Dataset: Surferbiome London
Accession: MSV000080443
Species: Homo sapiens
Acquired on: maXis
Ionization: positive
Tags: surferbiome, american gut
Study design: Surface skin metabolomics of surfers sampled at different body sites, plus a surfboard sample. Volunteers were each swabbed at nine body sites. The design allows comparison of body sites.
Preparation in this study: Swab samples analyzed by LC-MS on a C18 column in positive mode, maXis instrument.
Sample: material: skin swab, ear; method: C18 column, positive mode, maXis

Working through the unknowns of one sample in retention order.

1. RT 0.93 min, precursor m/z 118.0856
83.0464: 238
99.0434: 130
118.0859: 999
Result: Ion formula probably C5H12NO2+. This scan alone may not settle the call.

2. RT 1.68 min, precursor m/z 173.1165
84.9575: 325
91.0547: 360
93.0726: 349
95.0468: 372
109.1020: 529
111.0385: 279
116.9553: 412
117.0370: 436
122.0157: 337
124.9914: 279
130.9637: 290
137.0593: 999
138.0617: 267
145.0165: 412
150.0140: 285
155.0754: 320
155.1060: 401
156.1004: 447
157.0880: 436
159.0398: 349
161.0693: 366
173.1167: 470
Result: Ion formula probably C9H17O3+. This scan alone may not settle the call. Much of the strong signal is not assigned to this ion.

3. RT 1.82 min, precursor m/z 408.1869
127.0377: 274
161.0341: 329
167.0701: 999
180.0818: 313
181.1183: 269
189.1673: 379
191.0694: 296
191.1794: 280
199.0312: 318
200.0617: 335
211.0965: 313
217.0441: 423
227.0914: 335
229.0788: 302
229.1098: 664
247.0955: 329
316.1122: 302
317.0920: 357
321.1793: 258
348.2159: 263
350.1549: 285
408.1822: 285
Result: Ion formula probably C17H30NO10+.

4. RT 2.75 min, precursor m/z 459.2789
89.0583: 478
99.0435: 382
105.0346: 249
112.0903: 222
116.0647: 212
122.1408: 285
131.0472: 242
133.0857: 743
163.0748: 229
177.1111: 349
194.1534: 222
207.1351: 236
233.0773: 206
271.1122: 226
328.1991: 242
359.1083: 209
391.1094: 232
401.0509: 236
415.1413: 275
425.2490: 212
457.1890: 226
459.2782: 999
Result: Ion formula probably C20H43O11+. This scan alone may not settle the call. Much of the strong signal is not assigned to this ion.

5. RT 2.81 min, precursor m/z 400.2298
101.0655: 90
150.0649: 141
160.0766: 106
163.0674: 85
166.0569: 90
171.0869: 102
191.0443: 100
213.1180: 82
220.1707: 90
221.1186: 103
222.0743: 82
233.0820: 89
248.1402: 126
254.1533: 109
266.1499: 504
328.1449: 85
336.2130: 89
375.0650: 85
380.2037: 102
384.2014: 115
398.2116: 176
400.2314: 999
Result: Neutral losses: CH2O2 + H2O to 336.2130. Formula: undetermined. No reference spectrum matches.

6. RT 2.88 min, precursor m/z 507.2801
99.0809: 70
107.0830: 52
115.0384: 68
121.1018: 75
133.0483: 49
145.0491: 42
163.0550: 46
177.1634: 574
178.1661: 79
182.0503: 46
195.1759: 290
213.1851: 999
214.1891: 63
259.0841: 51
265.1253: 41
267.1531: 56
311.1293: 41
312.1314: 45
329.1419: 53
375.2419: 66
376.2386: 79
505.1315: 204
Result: C24H43O11+; most likely C24H42O11 as [M+H]+. No structure assigned. Confidence 0.89.
Peak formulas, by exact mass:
- 329.1419 C12H25O10+
- 213.1851 C13H25O2+
- 177.1634 C13H21+
- 145.0491 C6H9O4+
- 133.0483 C5H9O4+
- 115.0384 C5H7O3+
- 99.0809 C6H11O+

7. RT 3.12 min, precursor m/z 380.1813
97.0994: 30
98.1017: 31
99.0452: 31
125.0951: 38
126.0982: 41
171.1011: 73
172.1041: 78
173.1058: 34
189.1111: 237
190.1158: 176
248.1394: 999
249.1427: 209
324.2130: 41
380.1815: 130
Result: [M+H]+ of C18H25N3O6; best candidate, uncertain: CCCCCC(=O)Cc1cnc2ccn(C3OC(CO)C(O)C3O)c(=O)n12. Confidence 0.58.
Peak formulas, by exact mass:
- 380.1815 precursor
- 189.1111 C9H17O4+
- 171.1011 C9H15O3+
Possible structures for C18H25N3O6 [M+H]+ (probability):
- CCCCCC(=O)Cc1cnc2ccn(C3OC(CO)C(O)C3O)c(=O)n12, p=0.58
- other, p=0.42

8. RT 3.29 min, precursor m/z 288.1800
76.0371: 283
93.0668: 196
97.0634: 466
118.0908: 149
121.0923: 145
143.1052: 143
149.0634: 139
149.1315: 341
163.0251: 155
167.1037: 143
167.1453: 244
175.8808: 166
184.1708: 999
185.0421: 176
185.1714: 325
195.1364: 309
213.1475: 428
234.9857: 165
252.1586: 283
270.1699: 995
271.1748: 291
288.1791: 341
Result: Ion formula probably C14H26NO5+.

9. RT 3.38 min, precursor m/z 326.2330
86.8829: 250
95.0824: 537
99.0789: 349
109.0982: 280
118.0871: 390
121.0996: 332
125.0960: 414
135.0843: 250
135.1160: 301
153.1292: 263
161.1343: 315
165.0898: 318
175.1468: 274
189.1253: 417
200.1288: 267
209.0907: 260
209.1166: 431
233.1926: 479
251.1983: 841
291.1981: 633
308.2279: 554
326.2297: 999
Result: Ion formula C18H32NO4+; adduct and structure open.

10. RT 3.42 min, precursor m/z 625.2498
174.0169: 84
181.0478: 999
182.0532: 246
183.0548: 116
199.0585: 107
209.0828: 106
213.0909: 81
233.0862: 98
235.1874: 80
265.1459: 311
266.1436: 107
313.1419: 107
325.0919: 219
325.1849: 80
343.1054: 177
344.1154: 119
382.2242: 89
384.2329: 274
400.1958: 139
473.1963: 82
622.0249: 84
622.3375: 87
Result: Ion formula C30H41O14+; adduct and structure open. This scan alone may not settle the call.

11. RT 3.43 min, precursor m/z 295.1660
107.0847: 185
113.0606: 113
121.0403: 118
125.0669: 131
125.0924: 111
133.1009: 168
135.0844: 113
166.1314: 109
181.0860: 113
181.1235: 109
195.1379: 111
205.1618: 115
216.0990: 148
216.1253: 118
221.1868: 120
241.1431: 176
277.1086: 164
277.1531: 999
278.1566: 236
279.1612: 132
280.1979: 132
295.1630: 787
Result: Neutral losses: H2O to 277.1531. Ranked ion formulas (unconfirmed): C15H23N2O4+ (score 0.86, explains 41%). If right, neutral C15H22N2O4, [M+H]+. If C15H23N2O4+: peaks explained: 277.1531 C15H21N2O3+, 241.1431 C13H21O4+, 195.1379 C12H19O2+, 181.0860 C10H13O3+, 133.1009 C10H13+, 107.0847 C8H11+. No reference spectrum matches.

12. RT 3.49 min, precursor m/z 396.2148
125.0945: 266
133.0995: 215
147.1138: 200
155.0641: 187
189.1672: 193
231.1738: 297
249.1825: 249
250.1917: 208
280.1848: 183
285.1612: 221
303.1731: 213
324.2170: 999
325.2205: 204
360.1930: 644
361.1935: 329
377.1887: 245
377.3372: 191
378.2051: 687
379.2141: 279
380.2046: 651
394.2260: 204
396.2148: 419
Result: Neutral losses: 2 H2O to 360.1930. Formula: undetermined. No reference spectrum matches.

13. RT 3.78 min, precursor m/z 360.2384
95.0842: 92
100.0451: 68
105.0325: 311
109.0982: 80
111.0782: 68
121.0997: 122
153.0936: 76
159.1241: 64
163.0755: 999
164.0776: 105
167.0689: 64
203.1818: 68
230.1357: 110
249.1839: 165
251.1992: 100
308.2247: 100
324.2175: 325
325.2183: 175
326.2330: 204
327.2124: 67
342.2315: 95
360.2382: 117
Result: Ranked ion formulas (unconfirmed): C18H34NO6+ (score 0.92, explains 56%). If right, neutral C18H33NO6, [M+H]+. If C18H34NO6+: fragment formulas: 324.2175 C18H30NO4+, 251.1992 C16H27O2+, 249.1839 C16H25O2+, 167.0689 C9H11O3+, 163.0755 C10H11O2+, 121.0997 C9H13+, 105.0325 C7H5O+, 95.0842 C7H11+. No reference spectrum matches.

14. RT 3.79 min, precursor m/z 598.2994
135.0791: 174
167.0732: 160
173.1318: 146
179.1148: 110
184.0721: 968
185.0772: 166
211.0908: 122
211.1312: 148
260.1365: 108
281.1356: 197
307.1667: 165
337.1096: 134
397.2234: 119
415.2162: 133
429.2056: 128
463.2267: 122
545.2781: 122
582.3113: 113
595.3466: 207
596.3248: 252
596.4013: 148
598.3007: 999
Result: Fragments with one fitting formula: 173.1318 C13H17+. Formula: undetermined. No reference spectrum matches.

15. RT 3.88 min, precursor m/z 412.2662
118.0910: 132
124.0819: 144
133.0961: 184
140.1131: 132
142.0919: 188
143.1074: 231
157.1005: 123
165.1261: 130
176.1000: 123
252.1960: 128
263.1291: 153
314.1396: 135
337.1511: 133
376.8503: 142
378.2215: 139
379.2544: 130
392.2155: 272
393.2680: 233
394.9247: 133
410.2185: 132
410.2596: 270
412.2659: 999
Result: Ion formula probably C20H39NNaO6+. This ion alone may not settle the call. Much of the strong signal is not assigned to this ion.

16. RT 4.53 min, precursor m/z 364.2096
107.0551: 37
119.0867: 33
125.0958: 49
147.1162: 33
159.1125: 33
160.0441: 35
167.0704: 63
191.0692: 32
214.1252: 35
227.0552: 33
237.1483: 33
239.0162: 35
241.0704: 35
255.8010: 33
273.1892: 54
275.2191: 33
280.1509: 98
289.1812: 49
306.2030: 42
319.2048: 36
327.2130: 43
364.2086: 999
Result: Ion formula probably C18H31NNaO5+. This ion alone may not settle the call.

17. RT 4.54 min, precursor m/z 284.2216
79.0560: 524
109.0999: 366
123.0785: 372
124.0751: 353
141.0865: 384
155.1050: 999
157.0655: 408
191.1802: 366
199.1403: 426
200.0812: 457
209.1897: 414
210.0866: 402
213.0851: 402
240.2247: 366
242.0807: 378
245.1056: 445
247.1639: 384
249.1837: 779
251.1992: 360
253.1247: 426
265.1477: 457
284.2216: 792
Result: Ion formula probably C16H30NO3+. Much of the strong signal is not assigned to this ion.

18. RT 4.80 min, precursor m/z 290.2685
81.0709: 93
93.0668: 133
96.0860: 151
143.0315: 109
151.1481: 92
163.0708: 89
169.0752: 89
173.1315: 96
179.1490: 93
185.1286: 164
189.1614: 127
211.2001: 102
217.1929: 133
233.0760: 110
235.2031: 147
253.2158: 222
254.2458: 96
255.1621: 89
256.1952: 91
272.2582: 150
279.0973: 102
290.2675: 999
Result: Ion formula probably C16H36NO3+. This scan alone may not settle the call. Much of the strong signal is not assigned to this ion.

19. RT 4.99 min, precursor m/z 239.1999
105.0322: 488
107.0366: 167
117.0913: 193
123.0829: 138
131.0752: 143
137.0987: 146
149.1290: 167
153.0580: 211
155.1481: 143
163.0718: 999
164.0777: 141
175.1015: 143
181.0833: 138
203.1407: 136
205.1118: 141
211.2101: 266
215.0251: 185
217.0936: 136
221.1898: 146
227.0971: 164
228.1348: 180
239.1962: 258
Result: Fragments with one fitting formula: 117.0913 C6H13O2+. Formula: undetermined. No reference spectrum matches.

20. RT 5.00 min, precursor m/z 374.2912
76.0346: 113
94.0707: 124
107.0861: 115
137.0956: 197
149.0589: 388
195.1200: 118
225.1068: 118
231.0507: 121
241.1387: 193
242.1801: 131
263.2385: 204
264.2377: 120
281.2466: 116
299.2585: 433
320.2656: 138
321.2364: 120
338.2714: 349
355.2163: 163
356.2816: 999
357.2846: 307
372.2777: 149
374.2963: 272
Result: Ion formula probably C20H40NO5+. This scan alone may not settle the call.

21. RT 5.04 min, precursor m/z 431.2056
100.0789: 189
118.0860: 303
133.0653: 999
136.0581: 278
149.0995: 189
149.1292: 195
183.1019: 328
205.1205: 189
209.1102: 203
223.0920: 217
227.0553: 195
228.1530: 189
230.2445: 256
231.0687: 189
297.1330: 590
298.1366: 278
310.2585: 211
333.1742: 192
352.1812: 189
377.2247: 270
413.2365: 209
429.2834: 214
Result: Fragments with one fitting formula: 118.0860 C5H12NO2+. Formula: undetermined. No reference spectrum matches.

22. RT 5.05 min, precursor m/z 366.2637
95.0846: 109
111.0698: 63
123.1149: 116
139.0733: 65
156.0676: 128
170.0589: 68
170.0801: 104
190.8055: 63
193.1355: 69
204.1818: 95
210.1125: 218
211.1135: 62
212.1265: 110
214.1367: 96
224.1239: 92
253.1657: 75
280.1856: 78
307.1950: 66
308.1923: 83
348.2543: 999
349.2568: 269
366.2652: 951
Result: Fragments with one fitting formula: 95.0846 C7H11+. Formula: undetermined. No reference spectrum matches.
